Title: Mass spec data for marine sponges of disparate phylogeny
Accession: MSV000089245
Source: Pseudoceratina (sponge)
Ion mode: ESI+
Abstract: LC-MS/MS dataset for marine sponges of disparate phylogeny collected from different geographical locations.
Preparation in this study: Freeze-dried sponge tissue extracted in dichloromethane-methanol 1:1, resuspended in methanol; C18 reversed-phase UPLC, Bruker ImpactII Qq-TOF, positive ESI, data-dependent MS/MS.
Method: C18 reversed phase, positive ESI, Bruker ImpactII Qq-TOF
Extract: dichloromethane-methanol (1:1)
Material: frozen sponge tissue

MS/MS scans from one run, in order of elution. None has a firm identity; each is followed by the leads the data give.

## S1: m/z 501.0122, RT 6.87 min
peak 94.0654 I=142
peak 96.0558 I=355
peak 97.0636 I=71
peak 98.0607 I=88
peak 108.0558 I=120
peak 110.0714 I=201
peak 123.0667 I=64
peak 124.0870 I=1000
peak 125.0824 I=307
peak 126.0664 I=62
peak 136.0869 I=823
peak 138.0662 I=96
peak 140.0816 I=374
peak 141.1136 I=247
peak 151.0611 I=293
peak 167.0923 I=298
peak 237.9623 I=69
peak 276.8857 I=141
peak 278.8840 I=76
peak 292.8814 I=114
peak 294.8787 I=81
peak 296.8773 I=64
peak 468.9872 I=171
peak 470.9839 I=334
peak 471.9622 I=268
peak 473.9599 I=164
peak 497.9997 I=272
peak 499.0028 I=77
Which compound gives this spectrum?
Neutral losses: CH4O to 468.9872. Low-mass fragments fit 167.0923 C7H11N4O+, 151.0611 C6H7N4O+, 141.1136 C6H13N4+, 140.0816 C6H10N3O+, 138.0662 C6H8N3O+, 136.0869 C7H10N3+, 126.0664 C5H8N3O+, 125.0824 C5H9N4+, 124.0870 C6H10N3+, 123.0667 C5H7N4+, 110.0714 C5H8N3+, 108.0558 C5H6N3+, 96.0558 C4H6N3+, 94.0654 C6H8N+. Commonly read as 110.0714 (histidine immonium), though other structures fit.

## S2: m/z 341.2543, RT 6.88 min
peak 69.0341 I=26 (C4H5O+)
peak 70.0656 I=34 (C4H8N+)
peak 83.0858 I=29 (C6H11+)
peak 97.1015 I=11 (C7H13+)
peak 107.0855 I=13 (C8H11+)
peak 111.0802 I=14 (C7H11O+)
peak 112.0871 I=28 (C5H10N3+)
peak 114.1029 I=15 (C5H12N3+)
peak 116.0703 I=45 (C5H10NO2+)
peak 130.0971 I=27 (C5H12N3O+)
peak 144.9474 I=13
peak 158.0920 I=55 (C6H12N3O2+ loss of C11H21NO)
peak 167.1433 I=69 (C11H19O+ loss of C6H14N4O2)
peak 170.9433 I=14
peak 172.9412 I=18
peak 175.1187 I=126 (C6H15N4O2+ loss of C11H18O)
peak 185.9669 I=12
peak 213.9625 I=18
peak 215.9598 I=29
peak 241.9569 I=15
peak 243.9543 I=14
peak 282.2065 I=12 (C16H28NO3+ loss of CH5N3)
peak 292.8806 I=58
peak 294.8787 I=199
peak 295.8820 I=17
peak 296.8764 I=88
peak 324.2286 I=15 (C17H30N3O3+ loss of NH3)
peak 341.2544 I=1000 (precursor)
Identity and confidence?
Composition C17H33N4O3+; not identified further. Likely class: Carboxylic acids and derivatives.

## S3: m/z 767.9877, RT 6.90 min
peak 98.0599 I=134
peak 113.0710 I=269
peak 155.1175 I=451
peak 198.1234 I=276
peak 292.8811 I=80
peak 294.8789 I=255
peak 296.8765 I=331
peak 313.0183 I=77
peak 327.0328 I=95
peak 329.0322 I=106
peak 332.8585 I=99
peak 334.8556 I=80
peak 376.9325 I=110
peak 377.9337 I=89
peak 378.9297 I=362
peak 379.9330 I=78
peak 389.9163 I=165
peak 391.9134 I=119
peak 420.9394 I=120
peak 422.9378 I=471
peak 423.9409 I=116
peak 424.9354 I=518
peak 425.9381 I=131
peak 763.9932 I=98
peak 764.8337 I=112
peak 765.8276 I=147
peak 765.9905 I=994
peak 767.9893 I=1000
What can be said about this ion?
Low-mass fragments fit 155.1175 C8H15N2O+, 113.0710 C5H9N2O+, 98.0599 C5H8NO+.

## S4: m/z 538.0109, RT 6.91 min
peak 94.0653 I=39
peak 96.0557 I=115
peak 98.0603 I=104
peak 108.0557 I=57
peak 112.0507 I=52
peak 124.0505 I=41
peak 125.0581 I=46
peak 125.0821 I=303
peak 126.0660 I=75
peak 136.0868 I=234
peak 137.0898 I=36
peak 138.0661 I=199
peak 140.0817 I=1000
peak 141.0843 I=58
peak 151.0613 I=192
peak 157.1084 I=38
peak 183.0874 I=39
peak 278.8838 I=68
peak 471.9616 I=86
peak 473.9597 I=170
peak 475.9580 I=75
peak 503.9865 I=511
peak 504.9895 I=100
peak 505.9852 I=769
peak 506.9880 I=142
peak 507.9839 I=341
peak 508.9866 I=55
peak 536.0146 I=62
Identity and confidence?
Neutral losses: CH4O to 505.9852. Low-mass fragments fit 151.0613 C6H7N4O+, 140.0817 C6H10N3O+, 138.0661 C6H8N3O+, 136.0868 C7H10N3+, 126.0660 C5H8N3O+, 125.0821 C5H9N4+, 112.0507 C4H6N3O+, 108.0557 C5H6N3+, 98.0603 C5H8NO+, 96.0557 C4H6N3+.

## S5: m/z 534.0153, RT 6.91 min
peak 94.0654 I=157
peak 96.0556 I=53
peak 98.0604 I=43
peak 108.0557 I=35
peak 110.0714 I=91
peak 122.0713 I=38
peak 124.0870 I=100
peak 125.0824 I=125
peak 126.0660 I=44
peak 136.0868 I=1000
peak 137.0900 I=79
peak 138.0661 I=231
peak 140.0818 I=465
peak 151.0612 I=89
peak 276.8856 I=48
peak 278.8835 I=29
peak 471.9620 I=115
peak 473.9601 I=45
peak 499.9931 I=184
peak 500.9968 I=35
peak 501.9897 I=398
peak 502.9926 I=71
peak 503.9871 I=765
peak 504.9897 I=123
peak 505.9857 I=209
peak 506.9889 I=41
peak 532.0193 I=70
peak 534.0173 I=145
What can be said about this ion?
Neutral losses: CH4O to 501.9897. Low-mass fragments fit 151.0612 C6H7N4O+, 140.0818 C6H10N3O+, 138.0661 C6H8N3O+, 136.0868 C7H10N3+, 125.0824 C5H9N4+, 124.0870 C6H10N3+, 110.0714 C5H8N3+, 96.0556 C4H6N3+, 94.0654 C6H8N+.

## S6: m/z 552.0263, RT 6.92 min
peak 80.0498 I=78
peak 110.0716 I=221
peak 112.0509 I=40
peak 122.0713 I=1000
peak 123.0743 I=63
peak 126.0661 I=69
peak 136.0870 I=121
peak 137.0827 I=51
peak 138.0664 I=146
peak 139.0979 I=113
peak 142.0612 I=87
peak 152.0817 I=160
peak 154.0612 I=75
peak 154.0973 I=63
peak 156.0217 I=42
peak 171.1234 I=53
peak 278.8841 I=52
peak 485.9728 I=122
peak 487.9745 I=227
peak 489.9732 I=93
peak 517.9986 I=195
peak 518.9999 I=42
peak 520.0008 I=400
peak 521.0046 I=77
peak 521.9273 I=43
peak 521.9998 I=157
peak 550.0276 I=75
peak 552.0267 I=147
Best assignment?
Neutral losses: CH4O to 520.0008. Low-mass fragments fit 171.1234 C7H15N4O+, 154.0973 C7H12N3O+, 154.0612 C6H8N3O2+, 152.0817 C7H10N3O+, 142.0612 C5H8N3O2+, 139.0979 C6H11N4+, 138.0664 C6H8N3O+, 136.0870 C7H10N3+, 126.0661 C5H8N3O+, 122.0713 C6H8N3+, 110.0716 C5H8N3+, 80.0498 C5H6N+. Commonly read as 110.0716 (histidine immonium), though other structures fit.

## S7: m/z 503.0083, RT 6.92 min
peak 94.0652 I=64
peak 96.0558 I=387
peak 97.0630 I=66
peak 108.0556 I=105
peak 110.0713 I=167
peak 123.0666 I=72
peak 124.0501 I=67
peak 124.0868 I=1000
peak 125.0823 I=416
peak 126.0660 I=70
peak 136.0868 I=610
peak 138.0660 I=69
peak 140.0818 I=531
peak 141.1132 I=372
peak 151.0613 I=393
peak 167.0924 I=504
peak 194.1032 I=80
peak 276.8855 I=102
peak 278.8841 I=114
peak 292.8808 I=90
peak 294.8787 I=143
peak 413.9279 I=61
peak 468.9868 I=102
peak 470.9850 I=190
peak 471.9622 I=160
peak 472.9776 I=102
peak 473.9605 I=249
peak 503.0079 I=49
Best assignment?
Low-mass fragments fit 167.0924 C7H11N4O+, 151.0613 C6H7N4O+, 141.1132 C6H13N4+, 140.0818 C6H10N3O+, 138.0660 C6H8N3O+, 136.0868 C7H10N3+, 126.0660 C5H8N3O+, 125.0823 C5H9N4+, 124.0868 C6H10N3+, 124.0501 C5H6N3O+, 123.0666 C5H7N4+, 110.0713 C5H8N3+, 108.0556 C5H6N3+, 96.0558 C4H6N3+, 94.0652 C6H8N+. Commonly read as 110.0713 (histidine immonium), though other structures fit.

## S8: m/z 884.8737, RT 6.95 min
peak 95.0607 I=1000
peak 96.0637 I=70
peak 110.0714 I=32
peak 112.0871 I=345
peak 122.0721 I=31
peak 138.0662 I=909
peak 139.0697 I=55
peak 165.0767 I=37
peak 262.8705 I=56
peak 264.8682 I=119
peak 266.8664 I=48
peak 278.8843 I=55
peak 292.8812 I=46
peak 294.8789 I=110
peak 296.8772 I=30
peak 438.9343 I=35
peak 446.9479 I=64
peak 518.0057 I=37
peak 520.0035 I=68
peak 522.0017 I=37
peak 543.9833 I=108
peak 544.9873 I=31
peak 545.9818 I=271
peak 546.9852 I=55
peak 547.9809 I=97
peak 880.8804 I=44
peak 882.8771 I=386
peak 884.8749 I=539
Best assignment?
Low-mass fragments fit 138.0662 C6H8N3O+, 112.0871 C5H10N3+, 95.0607 C5H7N2+.

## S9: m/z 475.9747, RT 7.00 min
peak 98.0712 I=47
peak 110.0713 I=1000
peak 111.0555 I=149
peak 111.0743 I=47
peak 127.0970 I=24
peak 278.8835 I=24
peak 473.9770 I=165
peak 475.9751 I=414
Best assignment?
Low-mass fragments fit 111.0555 C5H7N2O+, 110.0713 C5H8N3+. Commonly read as 110.0713 (histidine immonium), though other structures fit.

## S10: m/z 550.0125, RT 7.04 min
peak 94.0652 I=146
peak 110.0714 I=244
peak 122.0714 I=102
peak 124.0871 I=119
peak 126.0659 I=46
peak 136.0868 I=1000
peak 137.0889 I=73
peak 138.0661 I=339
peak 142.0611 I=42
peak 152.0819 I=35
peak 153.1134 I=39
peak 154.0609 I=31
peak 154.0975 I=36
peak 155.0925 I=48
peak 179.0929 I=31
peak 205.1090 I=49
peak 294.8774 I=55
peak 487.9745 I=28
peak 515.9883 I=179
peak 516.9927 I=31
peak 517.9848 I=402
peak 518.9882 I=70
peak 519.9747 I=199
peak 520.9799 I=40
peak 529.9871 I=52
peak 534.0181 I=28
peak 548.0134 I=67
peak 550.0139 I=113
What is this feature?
Low-mass fragments fit 138.0661 C6H8N3O+, 136.0868 C7H10N3+, 124.0871 C6H10N3+, 122.0714 C6H8N3+, 110.0714 C5H8N3+, 94.0652 C6H8N+. Commonly read as 110.0714 (histidine immonium), though other structures fit.

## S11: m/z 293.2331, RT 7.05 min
peak 98.0714 I=72 (C4H8N3+ loss of C12H21NO)
peak 110.0712 I=1000 (C5H8N3+ loss of C11H21NO)
peak 111.0743 I=67
peak 127.0975 I=48 (C5H11N4+ loss of C11H18O)
peak 293.2330 I=821 (precursor)
What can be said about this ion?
C16H29N4O+; most likely C16H28N4O as [M+H]+. No structure assigned.

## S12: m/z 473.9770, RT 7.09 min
peak 98.0715 I=63 (C4H8N3+)
peak 110.0713 I=1000 (C5H8N3+)
peak 111.0555 I=53 (C5H7N2O+)
peak 126.0661 I=31
peak 127.0977 I=49 (C5H11N4+)
peak 276.8864 I=35
peak 278.8830 I=54
peak 280.8810 I=33
peak 473.9772 I=259 (precursor)
Identity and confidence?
C15H18Br2N5O3+; most likely C15H17Br2N5O3 as [M+H]+. No structure assigned.

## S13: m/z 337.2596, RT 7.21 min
peak 80.0504 I=21
peak 122.0716 I=1000 (C6H8N3+)
peak 123.0743 I=77
peak 124.0509 I=124 (C5H6N3O+)
peak 139.0982 I=53 (C6H11N4+ loss of C12H22O2)
peak 184.1699 I=24
peak 305.2345 I=301
peak 306.2371 I=51
peak 307.2143 I=70
peak 337.2610 I=23 (precursor)
What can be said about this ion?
Best ion formula, uncertain: C18H33N4O2+.

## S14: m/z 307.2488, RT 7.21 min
peak 96.0563 I=80 (C4H6N3+)
peak 112.0511 I=27
peak 122.0714 I=113 (C6H8N3+ loss of C11H23NO)
peak 124.0511 I=227 (C5H6N3O+ loss of C12H25N)
peak 124.0874 I=916 (C6H10N3+ loss of C11H21NO)
peak 125.0902 I=55
peak 141.1139 I=55 (C6H13N4+ loss of C11H18O)
peak 167.0935 I=82 (C7H11N4O+ loss of C10H20)
peak 184.1694 I=49 (C11H22NO+ loss of C6H9N3)
peak 305.2350 I=32
peak 307.2502 I=1000 (precursor)
What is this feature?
Best ion formula, uncertain: C17H31N4O+.

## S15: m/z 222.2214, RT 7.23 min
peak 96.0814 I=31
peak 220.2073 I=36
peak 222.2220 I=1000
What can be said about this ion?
Composition C15H28N+; not identified further. A better scan would help confirm this.

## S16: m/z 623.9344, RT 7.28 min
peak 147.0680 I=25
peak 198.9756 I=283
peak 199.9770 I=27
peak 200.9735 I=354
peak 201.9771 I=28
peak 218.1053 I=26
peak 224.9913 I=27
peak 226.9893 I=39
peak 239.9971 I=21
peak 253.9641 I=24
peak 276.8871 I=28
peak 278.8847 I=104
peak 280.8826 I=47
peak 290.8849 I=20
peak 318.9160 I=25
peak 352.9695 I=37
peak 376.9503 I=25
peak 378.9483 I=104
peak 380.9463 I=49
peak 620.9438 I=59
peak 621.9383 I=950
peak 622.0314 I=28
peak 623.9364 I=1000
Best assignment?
Likely inorganic or metal-containing ion.

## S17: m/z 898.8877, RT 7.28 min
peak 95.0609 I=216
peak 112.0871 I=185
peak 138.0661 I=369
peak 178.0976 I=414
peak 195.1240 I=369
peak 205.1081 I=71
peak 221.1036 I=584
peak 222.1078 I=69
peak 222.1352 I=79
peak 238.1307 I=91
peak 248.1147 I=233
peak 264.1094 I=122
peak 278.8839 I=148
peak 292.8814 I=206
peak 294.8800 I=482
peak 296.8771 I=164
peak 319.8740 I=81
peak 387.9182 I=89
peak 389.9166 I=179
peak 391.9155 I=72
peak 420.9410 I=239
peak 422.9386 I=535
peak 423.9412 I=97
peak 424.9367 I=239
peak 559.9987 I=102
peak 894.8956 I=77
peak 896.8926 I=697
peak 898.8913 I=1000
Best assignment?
Low-mass fragments fit 138.0661 C6H8N3O+, 112.0871 C5H10N3+.

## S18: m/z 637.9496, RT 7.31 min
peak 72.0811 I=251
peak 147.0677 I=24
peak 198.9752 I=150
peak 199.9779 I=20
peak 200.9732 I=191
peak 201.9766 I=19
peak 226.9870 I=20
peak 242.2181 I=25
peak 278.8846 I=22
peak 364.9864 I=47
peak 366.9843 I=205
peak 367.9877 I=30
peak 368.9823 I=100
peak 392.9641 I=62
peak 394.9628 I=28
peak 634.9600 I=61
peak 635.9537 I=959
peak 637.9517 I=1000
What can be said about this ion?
Likely inorganic or metal-containing ion.

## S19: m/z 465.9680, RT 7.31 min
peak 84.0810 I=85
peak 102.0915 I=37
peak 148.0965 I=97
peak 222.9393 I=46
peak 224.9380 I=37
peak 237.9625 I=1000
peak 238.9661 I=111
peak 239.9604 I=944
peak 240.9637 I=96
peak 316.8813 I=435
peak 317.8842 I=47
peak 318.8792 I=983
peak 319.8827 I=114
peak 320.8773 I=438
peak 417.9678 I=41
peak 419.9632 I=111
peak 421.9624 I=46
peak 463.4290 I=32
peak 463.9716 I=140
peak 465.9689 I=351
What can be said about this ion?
Likely inorganic or metal-containing ion.
